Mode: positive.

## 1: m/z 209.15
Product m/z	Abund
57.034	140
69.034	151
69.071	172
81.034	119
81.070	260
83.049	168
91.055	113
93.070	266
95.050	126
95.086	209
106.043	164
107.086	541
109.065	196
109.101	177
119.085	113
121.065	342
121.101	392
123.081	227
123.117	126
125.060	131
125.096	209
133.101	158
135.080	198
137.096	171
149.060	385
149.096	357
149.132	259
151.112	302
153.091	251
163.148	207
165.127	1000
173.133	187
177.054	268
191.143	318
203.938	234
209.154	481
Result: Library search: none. No formula scored well. Low-mass fragments fit 133.101 C10H13+. Retention time: 2.9 min.

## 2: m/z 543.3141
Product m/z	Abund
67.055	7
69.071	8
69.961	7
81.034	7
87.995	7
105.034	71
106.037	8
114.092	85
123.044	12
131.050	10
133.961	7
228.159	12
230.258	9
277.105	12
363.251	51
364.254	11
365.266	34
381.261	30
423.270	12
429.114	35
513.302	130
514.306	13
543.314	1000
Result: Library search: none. No formula scored well. Low-mass fragments fit 123.044 C7H7O2+, 114.092 C6H12NO+, 81.034 C5H5O+, 67.055 C5H7+. Retention time: 2.9 min.

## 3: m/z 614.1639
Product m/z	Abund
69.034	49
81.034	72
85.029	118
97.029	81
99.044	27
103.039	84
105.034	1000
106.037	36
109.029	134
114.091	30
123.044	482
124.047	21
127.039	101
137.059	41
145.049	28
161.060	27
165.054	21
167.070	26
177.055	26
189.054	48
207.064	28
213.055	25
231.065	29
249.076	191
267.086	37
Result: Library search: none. No formula scored well. Low-mass fragments fit 127.039 C6H7O3+, 123.044 C7H7O2+, 109.029 C6H5O2+, 103.039 C4H7O3+, 97.029 C5H5O2+, 85.029 C4H5O2+, 81.034 C5H5O+. Retention time: 2.9 min.

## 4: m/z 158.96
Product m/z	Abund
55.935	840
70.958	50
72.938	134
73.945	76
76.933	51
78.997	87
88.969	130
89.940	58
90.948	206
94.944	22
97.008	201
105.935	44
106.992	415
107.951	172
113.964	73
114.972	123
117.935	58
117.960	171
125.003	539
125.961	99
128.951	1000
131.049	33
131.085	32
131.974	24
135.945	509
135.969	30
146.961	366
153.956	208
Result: Reads as inorganic or metal-containing ion. Retention time: 2.9 min.

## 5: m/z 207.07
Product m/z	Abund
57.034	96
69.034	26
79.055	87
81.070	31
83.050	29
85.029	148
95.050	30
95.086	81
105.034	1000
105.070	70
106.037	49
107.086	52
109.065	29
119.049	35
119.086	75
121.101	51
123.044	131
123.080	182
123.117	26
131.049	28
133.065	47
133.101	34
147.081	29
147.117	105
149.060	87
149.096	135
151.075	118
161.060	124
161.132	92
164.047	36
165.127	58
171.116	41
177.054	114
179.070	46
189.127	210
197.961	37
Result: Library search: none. No formula scored well. Low-mass fragments fit 119.086 C9H11+, 105.070 C8H9+, 95.086 C7H11+, 85.029 C4H5O2+, 79.055 C6H7+. Retention time: 2.9 min.

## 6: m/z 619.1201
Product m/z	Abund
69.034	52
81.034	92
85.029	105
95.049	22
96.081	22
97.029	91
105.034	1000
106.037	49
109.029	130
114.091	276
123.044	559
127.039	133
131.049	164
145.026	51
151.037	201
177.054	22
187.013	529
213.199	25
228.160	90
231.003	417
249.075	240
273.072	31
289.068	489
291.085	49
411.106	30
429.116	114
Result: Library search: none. No formula scored well. Low-mass fragments fit 127.039 C6H7O3+, 123.044 C7H7O2+, 114.091 C6H12NO+, 109.029 C6H5O2+, 97.029 C5H5O2+, 85.029 C4H5O2+, 81.034 C5H5O+, 69.034 C4H5O+. Retention time: 2.9 min.

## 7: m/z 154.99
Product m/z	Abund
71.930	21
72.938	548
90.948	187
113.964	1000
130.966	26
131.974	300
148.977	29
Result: Reads as inorganic or metal-containing ion. Retention time: 3.0 min.

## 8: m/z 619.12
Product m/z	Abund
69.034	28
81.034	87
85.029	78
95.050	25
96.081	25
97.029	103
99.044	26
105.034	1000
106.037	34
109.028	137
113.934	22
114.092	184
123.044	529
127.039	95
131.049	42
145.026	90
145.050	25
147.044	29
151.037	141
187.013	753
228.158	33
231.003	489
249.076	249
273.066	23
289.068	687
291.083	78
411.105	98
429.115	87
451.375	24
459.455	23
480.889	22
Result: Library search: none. No formula scored well. Low-mass fragments fit 127.039 C6H7O3+, 123.044 C7H7O2+, 114.092 C6H12NO+, 109.028 C6H5O2+, 97.029 C5H5O2+, 85.029 C4H5O2+, 81.034 C5H5O+. Retention time: 2.9 min.

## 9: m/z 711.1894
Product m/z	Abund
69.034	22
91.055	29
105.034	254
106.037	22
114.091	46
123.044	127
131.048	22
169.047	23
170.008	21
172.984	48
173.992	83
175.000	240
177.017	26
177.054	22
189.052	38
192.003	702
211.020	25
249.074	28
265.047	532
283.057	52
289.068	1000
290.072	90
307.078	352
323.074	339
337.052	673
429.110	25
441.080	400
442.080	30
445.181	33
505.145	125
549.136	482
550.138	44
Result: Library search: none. No formula scored well. Low-mass fragments fit 123.044 C7H7O2+. Retention time: 2.9 min.

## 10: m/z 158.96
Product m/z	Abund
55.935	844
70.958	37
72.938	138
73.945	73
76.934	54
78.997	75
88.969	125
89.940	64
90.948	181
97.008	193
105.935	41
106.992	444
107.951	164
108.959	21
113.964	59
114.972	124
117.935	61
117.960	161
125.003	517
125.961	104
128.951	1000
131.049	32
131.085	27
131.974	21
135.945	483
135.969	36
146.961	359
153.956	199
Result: Reads as inorganic or metal-containing ion. Retention time: 2.9 min.

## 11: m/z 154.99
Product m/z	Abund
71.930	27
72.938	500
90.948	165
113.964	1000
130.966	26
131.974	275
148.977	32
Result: Reads as inorganic or metal-containing ion. Retention time: 2.9 min.

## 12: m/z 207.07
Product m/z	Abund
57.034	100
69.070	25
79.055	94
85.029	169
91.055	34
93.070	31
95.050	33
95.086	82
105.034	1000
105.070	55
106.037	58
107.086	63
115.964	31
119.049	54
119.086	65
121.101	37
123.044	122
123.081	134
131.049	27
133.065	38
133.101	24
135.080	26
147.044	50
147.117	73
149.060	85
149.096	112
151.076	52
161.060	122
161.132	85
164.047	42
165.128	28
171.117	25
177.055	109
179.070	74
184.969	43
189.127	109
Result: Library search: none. No formula scored well. Low-mass fragments fit 119.086 C9H11+, 105.070 C8H9+, 95.086 C7H11+, 85.029 C4H5O2+, 79.055 C6H7+. Retention time: 2.9 min.

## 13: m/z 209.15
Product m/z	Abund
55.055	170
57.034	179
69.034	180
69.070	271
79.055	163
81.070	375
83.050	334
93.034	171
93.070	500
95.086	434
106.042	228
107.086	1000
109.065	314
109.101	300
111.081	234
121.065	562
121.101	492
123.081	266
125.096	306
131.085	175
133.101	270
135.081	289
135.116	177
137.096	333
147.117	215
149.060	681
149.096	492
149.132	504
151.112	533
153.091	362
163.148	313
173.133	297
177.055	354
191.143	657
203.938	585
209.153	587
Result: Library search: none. No formula scored well. Low-mass fragments fit 69.070 C5H9+. Retention time: 2.9 min.

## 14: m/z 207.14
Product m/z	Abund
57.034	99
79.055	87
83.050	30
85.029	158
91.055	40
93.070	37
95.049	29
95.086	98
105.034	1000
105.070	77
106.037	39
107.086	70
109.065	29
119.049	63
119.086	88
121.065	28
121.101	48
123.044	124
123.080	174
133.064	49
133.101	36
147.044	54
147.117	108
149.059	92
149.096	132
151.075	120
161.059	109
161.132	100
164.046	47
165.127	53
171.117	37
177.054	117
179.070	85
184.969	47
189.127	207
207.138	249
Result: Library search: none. No formula scored well. Low-mass fragments fit 119.086 C9H11+, 107.086 C8H11+, 105.070 C8H9+, 95.086 C7H11+, 85.029 C4H5O2+, 79.055 C6H7+. Retention time: 2.9 min.

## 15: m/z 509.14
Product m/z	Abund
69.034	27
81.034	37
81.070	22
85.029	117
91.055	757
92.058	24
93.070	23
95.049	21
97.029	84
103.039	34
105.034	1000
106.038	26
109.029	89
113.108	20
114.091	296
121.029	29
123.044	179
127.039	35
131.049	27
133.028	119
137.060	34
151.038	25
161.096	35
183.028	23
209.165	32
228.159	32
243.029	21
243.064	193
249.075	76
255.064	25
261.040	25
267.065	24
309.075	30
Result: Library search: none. No formula scored well. Low-mass fragments fit 123.044 C7H7O2+, 114.091 C6H12NO+, 109.029 C6H5O2+, 97.029 C5H5O2+, 91.055 C7H7+, 85.029 C4H5O2+. Retention time: 2.9 min.

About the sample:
Sample origin: Euphorbiaceae
Instrument: Q-Exactive Plus
Preparation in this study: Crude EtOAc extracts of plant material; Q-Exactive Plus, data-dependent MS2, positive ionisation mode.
Method: Q-Exactive Plus, ddMS2, positive mode
Extract: ethyl acetate
Material: plant crude extract
Setting: New Caledonia
Title: New Caledonian Euphorbiaceae part1
Tags: euphorbiaceae, new-caledonia
Accession: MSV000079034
